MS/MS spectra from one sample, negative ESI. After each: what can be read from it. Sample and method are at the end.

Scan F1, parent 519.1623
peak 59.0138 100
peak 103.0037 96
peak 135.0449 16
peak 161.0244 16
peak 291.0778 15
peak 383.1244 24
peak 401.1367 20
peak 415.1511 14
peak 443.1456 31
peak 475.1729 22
Losses from the precursor: CO2 to 475.1729. Small ions: 103.0037 C3H3O4-, 59.0138 C2H3O2-. Energy setting: 27.5.

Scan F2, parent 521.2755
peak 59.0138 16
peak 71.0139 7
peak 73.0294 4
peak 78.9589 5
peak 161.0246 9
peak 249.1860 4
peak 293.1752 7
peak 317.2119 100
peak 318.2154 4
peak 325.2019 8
C28H41O9-; most likely C28H42O9 as [M-H]-. No structure assigned. Energy setting: 27.5.

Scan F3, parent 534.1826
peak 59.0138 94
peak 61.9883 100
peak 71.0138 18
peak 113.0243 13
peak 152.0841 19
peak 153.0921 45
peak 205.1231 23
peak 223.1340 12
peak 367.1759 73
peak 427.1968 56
Small ions: 113.0243 C5H5O3-, 71.0138 C3H3O2-, 59.0138 C2H3O2-. Energy setting: 27.5.

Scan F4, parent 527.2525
peak 71.0138 5 [C3H3O2-]
peak 78.9859 4 [CH3O2S-]
peak 79.9574 6
peak 80.9651 44 [HO3S-]
peak 94.9808 11 [CH3O3S-]
peak 148.9913 4 [C4H5O4S-]
peak 152.9854 4
peak 164.9862 10 [C4H5O5S-]
peak 225.0070 16
peak 527.2529 100 [C23H43O11S- (precursor)]
A weak lead: SQMG 14:0, C23H44O11S, [M-H]-. Energy setting: 27.5.

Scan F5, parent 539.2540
peak 71.0138 7 [C3H3O2-]
peak 78.9858 5 [CH3O2S-]
peak 79.9573 9
peak 80.9651 55 [HO3S-]
peak 94.9809 12 [CH3O3S-]
peak 148.9914 5 [C4H5O4S-]
peak 152.9858 5
peak 164.9862 10 [C4H5O5S-]
peak 225.0072 15
peak 539.2529 100 [C24H43O11S- (precursor)]
C24H43O11S-; most likely C24H44O11S as [M-H]-. No structure assigned. Likely class: Glycerolipids. Energy setting: 27.5.

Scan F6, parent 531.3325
peak 83.0138 11 [C4H3O2-]
peak 97.0658 5 [C6H9O-]
peak 125.0973 23 [C8H13O-]
peak 141.0921 5 [C8H13O2-]
peak 209.1177 9
peak 227.1288 100 [C12H19O4-]
peak 253.1081 31 [C13H17O5-]
peak 277.2174 14 [C18H29O2-]
peak 469.3314 7
peak 531.3323 73 [C31H47O7- (precursor)]
C31H47O7-; most likely C31H48O7 as [M-H]-. No structure assigned. Energy setting: 27.5.

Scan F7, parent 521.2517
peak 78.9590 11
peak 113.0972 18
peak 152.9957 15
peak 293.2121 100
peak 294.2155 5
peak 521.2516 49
The ion is C24H42O10P-. Energy setting: 27.5.

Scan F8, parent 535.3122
peak 59.0138 14 [C2H3O2-]
peak 71.0138 8 [C3H3O2-]
peak 85.0295 3 [C4H5O2-]
peak 89.0244 5 [C3H5O3-]
peak 101.0244 5 [C4H5O3-]
peak 185.1180 3 [C10H17O3-]
peak 215.1284 3
peak 355.2488 7
peak 373.2591 15
peak 535.3119 100 [C26H47O11- (precursor)]
C26H47O11-; most likely C26H48O11 as [M-H]-. No structure assigned. Energy setting: 27.5.

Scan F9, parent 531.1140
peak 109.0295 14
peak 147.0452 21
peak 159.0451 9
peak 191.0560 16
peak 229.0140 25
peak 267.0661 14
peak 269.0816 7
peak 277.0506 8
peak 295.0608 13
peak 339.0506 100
C25H23O13-; most likely C25H24O13 as [M-H]-. No structure assigned. Energy setting: 27.5.

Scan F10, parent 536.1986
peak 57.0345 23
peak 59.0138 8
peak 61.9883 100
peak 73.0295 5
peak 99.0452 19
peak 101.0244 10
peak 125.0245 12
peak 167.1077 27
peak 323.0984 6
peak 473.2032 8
Small ions: 125.0245 C6H5O3-, 101.0244 C4H5O3-, 99.0452 C5H7O2-, 59.0138 C2H3O2-, 57.0345 C3H5O-. Energy setting: 27.5.

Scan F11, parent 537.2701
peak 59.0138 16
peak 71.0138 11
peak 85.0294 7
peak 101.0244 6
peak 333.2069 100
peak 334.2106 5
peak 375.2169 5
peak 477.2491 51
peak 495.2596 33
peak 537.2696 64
The ion is C28H41O10-. Energy setting: 27.5.

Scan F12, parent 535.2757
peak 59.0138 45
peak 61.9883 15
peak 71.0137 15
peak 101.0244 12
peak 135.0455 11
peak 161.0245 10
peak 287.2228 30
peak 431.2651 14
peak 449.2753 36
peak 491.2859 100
The ion is C25H43O12-. Energy setting: 27.5.

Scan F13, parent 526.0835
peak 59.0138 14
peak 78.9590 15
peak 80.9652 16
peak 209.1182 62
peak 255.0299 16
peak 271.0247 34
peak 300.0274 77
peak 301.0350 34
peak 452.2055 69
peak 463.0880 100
Small ions: 59.0138 C2H3O2-. Energy setting: 27.5.

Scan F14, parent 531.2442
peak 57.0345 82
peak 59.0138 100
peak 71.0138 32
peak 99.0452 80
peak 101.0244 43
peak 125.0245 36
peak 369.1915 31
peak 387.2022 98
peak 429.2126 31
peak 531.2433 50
Losses from the precursor: C6H10O5 to 369.1915. Small ions: 125.0245 C6H5O3-, 101.0244 C4H5O3-, 99.0452 C5H7O2-, 71.0138 C3H3O2-, 59.0138 C2H3O2-, 57.0345 C3H5O-. Energy setting: 27.5.

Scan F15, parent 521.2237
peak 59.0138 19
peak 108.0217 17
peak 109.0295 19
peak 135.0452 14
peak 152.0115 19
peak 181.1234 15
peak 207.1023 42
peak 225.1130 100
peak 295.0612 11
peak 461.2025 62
The ion is C23H37O13-. Energy setting: 27.5.

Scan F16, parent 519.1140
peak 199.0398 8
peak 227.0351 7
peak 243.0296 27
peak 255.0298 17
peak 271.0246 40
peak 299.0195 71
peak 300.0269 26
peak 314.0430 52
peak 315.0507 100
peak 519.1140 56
The ion is C24H23O13-. Energy setting: 27.5.

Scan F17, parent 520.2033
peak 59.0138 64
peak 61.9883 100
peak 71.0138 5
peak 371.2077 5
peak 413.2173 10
Small ions: 71.0138 C3H3O2-, 59.0138 C2H3O2-. Energy setting: 27.5.

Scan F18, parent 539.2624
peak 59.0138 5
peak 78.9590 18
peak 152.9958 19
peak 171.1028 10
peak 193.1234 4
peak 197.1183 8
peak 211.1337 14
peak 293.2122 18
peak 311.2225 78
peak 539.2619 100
C24H44O11P-; most likely C24H45O11P as [M-H]-. No structure assigned. Energy setting: 27.5.

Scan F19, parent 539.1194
peak 109.0295 84 [C6H5O2-]
peak 119.0502 65 [C8H7O-]
peak 135.0452 77 [C8H7O2-]
peak 163.0401 52 [C9H7O3-]
peak 179.0348 30 [C9H7O4-]
peak 181.0506 91 [C9H9O4-]
peak 185.0243 66
peak 241.0870 58 [C15H13O3-]
peak 269.0820 27 [C16H13O4-]
peak 295.0611 100
C27H23O12-; most likely C27H24O12 as [M-H]-. No structure assigned. Energy setting: 27.5.

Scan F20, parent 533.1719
peak 85.0295 9 [C4H5O2-]
peak 191.0560 100 [C7H11O6-]
Tentative composition C19H33O17-. Energy setting: 27.5.

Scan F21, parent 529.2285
peak 57.0345 86 [C3H5O-]
peak 59.0138 100 [C2H3O2-]
peak 71.0138 43 [C3H3O2-]
peak 73.0294 31 [C3H5O2-]
peak 89.0244 30 [C3H5O3-]
peak 99.0451 98 [C5H7O2-]
peak 101.0244 58 [C4H5O3-]
peak 125.0244 43 [C6H5O3-]
peak 385.1867 37
peak 529.2310 41 [C25H37O12- (precursor)]
Tentatively CC1=CC(=O)CC(C)(C)C1(O)C=CC(C)OC1OC(COC(=O)CC(C)(O)CC(=O)O)C(O)C(O)C1O or a related isomer (C25H38O12, [M-H]-). Energy setting: 27.5.
Ranked candidates for C25H38O12 [M-H]-: CC1=CC(=O)CC(C)(C)C1(O)C=CC(C)OC1OC(COC(=O)CC(C)(O)CC(=O)O)C(O)C(O)C1O (19%); CC1=CC(=O)CC(C)(C)C1(O)C=CC(C)OC1OC(CO)C(O)C(OC(=O)CC(C)(O)CC(=O)O)C1O (in silico) (3%); not listed (78%)

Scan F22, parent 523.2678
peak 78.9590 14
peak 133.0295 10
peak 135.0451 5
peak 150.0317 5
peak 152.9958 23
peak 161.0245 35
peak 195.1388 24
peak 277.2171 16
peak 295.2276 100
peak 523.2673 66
The ion is C24H44O10P-. Energy setting: 27.5.

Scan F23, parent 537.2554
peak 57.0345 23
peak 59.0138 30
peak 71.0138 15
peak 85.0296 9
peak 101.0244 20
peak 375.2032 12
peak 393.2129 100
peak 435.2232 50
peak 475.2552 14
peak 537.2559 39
C24H41O13-; most likely C24H42O13 as [M-H]-. No structure assigned. Energy setting: 27.5.

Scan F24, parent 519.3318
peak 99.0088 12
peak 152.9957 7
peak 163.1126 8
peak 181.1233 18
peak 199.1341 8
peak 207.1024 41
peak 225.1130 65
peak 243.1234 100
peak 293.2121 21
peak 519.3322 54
Tentative composition C30H47O7-. Energy setting: 27.5.

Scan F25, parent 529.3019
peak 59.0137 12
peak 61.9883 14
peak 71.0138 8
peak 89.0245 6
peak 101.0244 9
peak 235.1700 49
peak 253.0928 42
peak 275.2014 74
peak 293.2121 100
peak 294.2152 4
The ion is C27H45O10-. Energy setting: 27.5.

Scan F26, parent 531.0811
peak 109.0294 10 [C6H5O2-]
peak 137.0244 41 [C7H5O3-]
peak 151.0400 11 [C8H7O3-]
peak 203.0712 7 [C12H11O3-]
peak 216.9811 10 [C7H5O6S-]
peak 245.0816 15
peak 289.0717 27
peak 339.0505 8
peak 369.0279 8
peak 531.0810 100 [C21H23O14S- (precursor)]
C21H23O14S-; most likely C21H24O14S as [M-H]-. No structure assigned. Energy setting: 27.5.

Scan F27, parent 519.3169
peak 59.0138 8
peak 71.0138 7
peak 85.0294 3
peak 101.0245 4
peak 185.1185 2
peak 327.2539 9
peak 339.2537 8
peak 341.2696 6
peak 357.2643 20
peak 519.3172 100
The ion is C26H47O10-. Energy setting: 27.5.

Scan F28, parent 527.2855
peak 59.0138 14 [C2H3O2-]
peak 71.0138 19 [C3H3O2-]
peak 75.0087 17 [C2H3O3-]
peak 85.0295 22 [C4H5O2-]
peak 99.0088 8 [C4H3O3-]
peak 113.0245 30 [C5H5O3-]
peak 152.9958 9
peak 267.0718 7
peak 277.2172 54
peak 527.2859 100 [C27H43O10- (precursor)]
C27H43O10-; most likely C27H44O10 as [M-H]-. No structure assigned. Energy setting: 27.5.
Ranked candidates for C27H44O10 [M-H]-: CCC=CCC=CCC=CCCCCCCCC(=O)OCC(O)COC1OC(C(=O)O)C(O)C(O)C1O (in silico) (15%); CCC=CCC=CCC=CCCCCCCCC(=O)OCC(CO)OC1OC(C(=O)O)C(O)C(O)C1O (in silico) (3%); not listed (82%)

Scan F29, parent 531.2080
peak 57.0345 24 [C3H5O-]
peak 59.0138 15 [C2H3O2-]
peak 73.0294 12 [C3H5O2-]
peak 99.0452 10 [C5H7O2-]
peak 163.1127 8 [C11H15O-]
peak 181.1233 68 [C11H17O2-]
peak 225.1131 100 [C12H17O4-]
peak 305.0877 19
peak 387.1656 12
peak 531.2077 9 [C24H35O13- (precursor)]
Tentative composition C24H35O13-. Energy setting: 27.5.

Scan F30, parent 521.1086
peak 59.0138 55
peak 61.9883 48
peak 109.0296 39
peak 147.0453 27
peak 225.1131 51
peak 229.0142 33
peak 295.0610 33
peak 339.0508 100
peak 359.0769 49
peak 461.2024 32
The ion is C27H21O11-. Energy setting: 27.5.

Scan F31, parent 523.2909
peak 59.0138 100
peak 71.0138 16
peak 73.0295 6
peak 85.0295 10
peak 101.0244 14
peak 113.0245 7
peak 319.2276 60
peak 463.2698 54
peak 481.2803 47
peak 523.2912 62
The ion is C28H43O9-. Energy setting: 27.5.

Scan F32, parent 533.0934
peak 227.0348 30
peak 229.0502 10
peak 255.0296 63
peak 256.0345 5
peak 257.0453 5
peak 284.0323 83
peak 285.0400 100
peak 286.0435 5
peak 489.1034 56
The ion is C24H21O14-. Energy setting: 27.5.

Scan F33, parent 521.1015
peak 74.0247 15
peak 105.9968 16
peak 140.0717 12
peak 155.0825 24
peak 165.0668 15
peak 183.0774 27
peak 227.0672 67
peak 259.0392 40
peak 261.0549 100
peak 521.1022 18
Small ions: 140.0717 C7H10NO2-, 74.0247 C2H4NO2-. Energy setting: 27.5.

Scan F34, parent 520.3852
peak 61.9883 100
Tentative formulas, best first: C27H54NO8-, score 0.67. Energy setting: 27.5.

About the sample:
Source given for the study: Canna indica
Mass spectrometer: Q Exactive
Data set: Reference metabolome of Canna indica, several tissues, redundant spectra removed
